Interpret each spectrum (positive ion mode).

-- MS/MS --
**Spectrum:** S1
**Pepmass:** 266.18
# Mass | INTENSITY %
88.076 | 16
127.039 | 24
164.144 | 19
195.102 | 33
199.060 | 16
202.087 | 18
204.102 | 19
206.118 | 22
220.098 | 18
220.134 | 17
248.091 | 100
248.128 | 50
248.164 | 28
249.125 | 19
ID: Fragments with one fitting formula: 88.076 C4H10NO+. Observed at 2.0 min.

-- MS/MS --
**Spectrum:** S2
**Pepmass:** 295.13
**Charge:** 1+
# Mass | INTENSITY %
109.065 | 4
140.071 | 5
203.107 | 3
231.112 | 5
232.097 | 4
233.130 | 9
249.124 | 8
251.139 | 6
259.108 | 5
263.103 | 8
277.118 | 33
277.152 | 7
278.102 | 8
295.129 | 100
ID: Fragments with one fitting formula: 140.071 C7H10NO2+, 109.065 C7H9O+. Observed at 2.2 min.

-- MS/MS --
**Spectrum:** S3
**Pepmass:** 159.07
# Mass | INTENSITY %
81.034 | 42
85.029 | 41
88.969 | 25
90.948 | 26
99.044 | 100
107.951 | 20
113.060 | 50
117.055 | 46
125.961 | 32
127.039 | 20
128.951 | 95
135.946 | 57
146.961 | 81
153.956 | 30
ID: No confident match or formula. Observed at 2.0 min.

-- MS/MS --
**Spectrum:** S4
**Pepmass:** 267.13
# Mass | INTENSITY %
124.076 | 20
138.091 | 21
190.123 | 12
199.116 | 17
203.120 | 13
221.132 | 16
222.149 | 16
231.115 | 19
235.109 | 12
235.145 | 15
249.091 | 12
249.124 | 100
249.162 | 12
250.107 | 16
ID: Reads as calcium adduct ion (CaC10H27O3S+). Observed at 2.4 min.

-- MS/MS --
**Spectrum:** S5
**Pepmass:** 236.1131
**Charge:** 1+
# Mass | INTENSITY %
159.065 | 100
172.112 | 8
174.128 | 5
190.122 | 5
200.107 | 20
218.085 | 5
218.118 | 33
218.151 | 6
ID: Fragments with one fitting formula: 159.065 C7H11O4+. Observed at 2.3 min.

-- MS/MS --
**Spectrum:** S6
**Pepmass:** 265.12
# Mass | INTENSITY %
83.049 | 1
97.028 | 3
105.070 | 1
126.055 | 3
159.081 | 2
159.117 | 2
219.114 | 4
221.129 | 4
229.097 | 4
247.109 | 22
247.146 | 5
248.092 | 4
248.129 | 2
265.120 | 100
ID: Fragments with one fitting formula: 159.117 C12H15+, 126.055 C6H8NO2+, 105.070 C8H9+, 97.028 C5H5O2+, 83.049 C5H7O+. Observed at 1.8 min.

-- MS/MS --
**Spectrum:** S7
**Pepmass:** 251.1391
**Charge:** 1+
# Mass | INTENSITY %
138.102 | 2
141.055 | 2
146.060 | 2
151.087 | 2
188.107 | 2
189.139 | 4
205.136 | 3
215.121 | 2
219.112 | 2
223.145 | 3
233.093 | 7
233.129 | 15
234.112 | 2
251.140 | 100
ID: Fragments with one fitting formula: 151.087 C8H11N2O+, 141.055 C7H9O3+. Observed at 2.2 min.

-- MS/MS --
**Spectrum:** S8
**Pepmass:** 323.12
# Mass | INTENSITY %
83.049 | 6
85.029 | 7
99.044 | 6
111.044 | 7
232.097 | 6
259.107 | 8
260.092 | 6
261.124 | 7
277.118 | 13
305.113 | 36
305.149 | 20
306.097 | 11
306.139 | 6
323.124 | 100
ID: Fragments with one fitting formula: 111.044 C6H7O2+, 99.044 C5H7O2+, 85.029 C4H5O2+, 83.049 C5H7O+. Observed at 2.1 min.

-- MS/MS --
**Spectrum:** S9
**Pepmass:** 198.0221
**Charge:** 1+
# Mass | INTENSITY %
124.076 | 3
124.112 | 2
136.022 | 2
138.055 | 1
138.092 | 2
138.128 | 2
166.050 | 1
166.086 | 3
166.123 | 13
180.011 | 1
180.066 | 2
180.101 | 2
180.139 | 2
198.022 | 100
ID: Fragments with one fitting formula: 138.055 C7H8NO2+. Observed at 2.5 min.

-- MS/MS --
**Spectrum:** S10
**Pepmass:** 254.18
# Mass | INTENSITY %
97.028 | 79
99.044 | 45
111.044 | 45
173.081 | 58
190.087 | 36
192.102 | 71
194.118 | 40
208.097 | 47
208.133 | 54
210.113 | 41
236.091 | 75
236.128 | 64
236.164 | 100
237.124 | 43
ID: Unknown. Observed at 2.3 min.

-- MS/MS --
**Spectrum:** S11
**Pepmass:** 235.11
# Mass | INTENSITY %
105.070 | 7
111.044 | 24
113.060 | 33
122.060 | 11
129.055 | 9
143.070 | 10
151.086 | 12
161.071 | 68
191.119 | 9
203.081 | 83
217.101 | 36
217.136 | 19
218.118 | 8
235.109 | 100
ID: Fragments with one fitting formula: 143.070 C7H11O3+, 129.055 C6H9O3+, 113.060 C6H9O2+, 105.070 C8H9+. Observed at 2.5 min.

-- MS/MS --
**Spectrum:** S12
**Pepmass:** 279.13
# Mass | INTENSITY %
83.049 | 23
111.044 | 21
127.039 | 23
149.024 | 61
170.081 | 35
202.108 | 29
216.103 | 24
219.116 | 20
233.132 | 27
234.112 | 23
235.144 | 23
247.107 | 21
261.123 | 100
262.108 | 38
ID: Fragments with one fitting formula: 170.081 C8H12NO3+, 127.039 C6H7O3+, 111.044 C6H7O2+, 83.049 C5H7O+. Observed at 2.3 min.

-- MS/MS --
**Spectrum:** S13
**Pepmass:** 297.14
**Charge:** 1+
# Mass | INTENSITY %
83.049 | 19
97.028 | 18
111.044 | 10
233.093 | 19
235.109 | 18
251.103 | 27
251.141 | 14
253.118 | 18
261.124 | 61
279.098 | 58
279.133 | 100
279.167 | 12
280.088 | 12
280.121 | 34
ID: Fragments with one fitting formula: 97.028 C5H5O2+, 83.049 C5H7O+. Observed at 1.9 min.

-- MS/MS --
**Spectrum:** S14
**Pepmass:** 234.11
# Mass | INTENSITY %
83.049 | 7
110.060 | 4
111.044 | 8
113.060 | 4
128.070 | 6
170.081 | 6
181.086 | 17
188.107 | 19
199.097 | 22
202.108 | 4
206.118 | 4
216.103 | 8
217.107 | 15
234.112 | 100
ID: Fragments with one fitting formula: 170.081 C8H12NO3+, 128.070 C6H10NO2+, 113.060 C6H9O2+, 111.044 C6H7O2+, 110.060 C6H8NO+, 83.049 C5H7O+. Observed at 2.0 min.

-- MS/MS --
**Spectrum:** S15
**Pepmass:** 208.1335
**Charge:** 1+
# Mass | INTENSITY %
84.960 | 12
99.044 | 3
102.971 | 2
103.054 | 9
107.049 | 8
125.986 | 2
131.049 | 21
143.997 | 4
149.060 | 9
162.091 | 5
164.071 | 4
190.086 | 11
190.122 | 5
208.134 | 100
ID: Fragments with one fitting formula: 162.091 C10H12NO+, 107.049 C7H7O+, 103.054 C8H7+, 99.044 C5H7O2+. Observed at 2.0 min.

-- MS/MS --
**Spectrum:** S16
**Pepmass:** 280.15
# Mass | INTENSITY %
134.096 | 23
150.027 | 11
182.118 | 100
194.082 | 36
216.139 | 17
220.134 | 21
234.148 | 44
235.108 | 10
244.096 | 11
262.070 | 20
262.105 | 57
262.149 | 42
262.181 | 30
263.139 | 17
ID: No annotation. Observed at 1.9 min.

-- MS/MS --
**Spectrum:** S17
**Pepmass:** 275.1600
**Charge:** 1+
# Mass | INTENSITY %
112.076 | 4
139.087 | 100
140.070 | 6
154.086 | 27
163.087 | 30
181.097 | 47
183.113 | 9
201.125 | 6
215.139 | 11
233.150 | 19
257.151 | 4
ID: Fragments with one fitting formula: 154.086 C8H12NO2+, 140.070 C7H10NO2+, 139.087 C7H11N2O+. Observed at 1.9 min.

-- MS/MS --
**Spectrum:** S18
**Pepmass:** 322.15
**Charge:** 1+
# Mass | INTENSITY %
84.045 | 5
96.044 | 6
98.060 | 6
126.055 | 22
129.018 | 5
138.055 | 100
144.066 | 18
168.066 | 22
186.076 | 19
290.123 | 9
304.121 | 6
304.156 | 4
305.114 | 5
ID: Fragments with one fitting formula: 144.066 C6H10NO3+, 129.018 C5H5O4+, 126.055 C6H8NO2+, 98.060 C5H8NO+, 96.044 C5H6NO+, 84.045 C4H6NO+. Observed at 2.0 min.

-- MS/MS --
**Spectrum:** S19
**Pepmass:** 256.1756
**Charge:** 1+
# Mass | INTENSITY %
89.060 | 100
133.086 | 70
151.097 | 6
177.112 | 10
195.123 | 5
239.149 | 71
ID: Fragments with one fitting formula: 151.097 C6H15O4+. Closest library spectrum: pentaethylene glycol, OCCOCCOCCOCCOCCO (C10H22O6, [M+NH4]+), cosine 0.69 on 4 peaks; too weak to name it. Observed at 2.4 min.

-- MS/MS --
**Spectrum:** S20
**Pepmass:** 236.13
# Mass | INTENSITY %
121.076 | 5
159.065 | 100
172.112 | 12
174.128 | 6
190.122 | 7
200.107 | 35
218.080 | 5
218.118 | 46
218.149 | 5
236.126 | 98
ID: Fragments with one fitting formula: 174.128 C12H16N+, 172.112 C12H14N+. Observed at 2.4 min.

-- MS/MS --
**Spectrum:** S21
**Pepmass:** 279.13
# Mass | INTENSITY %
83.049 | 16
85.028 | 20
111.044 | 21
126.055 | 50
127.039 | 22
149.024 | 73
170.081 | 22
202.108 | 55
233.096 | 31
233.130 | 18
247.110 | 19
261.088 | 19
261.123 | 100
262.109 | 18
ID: Fragments with one fitting formula: 170.081 C8H12NO3+, 127.039 C6H7O3+, 126.055 C6H8NO2+, 111.044 C6H7O2+, 85.028 C4H5O2+, 83.049 C5H7O+. Observed at 1.9 min.

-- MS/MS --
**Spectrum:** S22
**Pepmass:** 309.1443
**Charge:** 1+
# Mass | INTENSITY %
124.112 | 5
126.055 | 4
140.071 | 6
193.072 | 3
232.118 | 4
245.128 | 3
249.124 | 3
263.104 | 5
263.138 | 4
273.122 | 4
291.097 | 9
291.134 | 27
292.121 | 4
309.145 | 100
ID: Fragments with one fitting formula: 140.071 C7H10NO2+, 126.055 C6H8NO2+, 124.112 C8H14N+. Observed at 1.9 min.

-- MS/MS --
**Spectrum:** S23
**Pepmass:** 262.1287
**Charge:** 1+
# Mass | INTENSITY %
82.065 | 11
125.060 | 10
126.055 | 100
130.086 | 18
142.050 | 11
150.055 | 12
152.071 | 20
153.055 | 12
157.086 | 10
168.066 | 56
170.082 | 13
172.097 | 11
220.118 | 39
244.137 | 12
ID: Fragments with one fitting formula: 172.097 C8H14NO3+, 170.082 C8H12NO3+, 157.086 C8H13O3+, 142.050 C6H8NO3+, 130.086 C6H12NO2+, 126.055 C6H8NO2+, 125.060 C7H9O2+, 82.065 C5H8N+. Observed at 2.0 min.

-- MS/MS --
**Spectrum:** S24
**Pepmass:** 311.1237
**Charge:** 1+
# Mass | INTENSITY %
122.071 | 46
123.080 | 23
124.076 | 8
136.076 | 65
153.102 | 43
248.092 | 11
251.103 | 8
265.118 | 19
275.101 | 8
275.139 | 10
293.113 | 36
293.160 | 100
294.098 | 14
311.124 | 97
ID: Fragments with one fitting formula: 153.102 C8H13N2O+, 136.076 C8H10NO+, 124.076 C7H10NO+, 122.071 C6H8N3+. Commonly read as 136.076 (tyrosine immonium), though other structures fit. Observed at 1.9 min.

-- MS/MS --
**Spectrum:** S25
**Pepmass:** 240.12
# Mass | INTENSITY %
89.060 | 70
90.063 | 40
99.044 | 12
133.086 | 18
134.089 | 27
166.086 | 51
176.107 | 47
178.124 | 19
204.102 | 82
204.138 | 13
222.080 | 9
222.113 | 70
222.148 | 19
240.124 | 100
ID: Fragments with one fitting formula: 133.086 C6H13O3+, 99.044 C5H7O2+, 89.060 C4H9O2+. Commonly read as 133.086 (polyethylene glycol unit), 89.060 (polyethylene glycol unit), though other structures fit. Observed at 2.4 min.

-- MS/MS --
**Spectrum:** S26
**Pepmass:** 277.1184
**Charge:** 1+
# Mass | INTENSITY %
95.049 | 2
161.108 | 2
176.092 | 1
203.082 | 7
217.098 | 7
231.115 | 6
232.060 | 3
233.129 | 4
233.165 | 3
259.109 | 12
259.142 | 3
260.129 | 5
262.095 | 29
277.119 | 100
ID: Fragments with one fitting formula: 161.108 C10H13N2+, 95.049 C6H7O+. Observed at 2.0 min.

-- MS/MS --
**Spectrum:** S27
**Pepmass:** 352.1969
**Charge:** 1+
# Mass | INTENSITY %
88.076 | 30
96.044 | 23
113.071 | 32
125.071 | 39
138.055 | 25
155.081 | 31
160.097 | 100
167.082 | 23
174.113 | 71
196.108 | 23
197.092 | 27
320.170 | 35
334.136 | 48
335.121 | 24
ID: Fragments with one fitting formula: 174.113 C8H16NO3+, 167.082 C8H11N2O2+, 160.097 C7H14NO3+, 155.081 C7H11N2O2+, 138.055 C7H8NO2+, 125.071 C6H9N2O+, 113.071 C5H9N2O+, 96.044 C5H6NO+, 88.076 C4H10NO+. Observed at 2.4 min.

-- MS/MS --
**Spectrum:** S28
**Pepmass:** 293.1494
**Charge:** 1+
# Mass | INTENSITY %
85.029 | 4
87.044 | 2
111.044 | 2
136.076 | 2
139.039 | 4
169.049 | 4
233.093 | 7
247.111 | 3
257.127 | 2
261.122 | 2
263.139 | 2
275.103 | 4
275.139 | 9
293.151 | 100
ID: Fragments with one fitting formula: 139.039 C7H7O3+, 136.076 C8H10NO+, 111.044 C6H7O2+, 87.044 C4H7O2+, 85.029 C4H5O2+. Commonly read as 136.076 (tyrosine immonium), though other structures fit. Observed at 2.4 min.

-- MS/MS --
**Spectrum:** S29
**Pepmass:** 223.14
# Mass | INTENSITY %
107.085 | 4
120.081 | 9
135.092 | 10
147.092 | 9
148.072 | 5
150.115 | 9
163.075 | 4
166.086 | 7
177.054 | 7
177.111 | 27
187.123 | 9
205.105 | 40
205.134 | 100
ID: No annotation. Observed at 2.5 min.

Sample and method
Source given for the study: Coral reef
Setting: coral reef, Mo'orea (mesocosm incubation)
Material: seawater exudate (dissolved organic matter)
Data set: IIN - Coral Reef Metabolites Moorea
Keywords: GNPS, iin, coral reef, Moorea
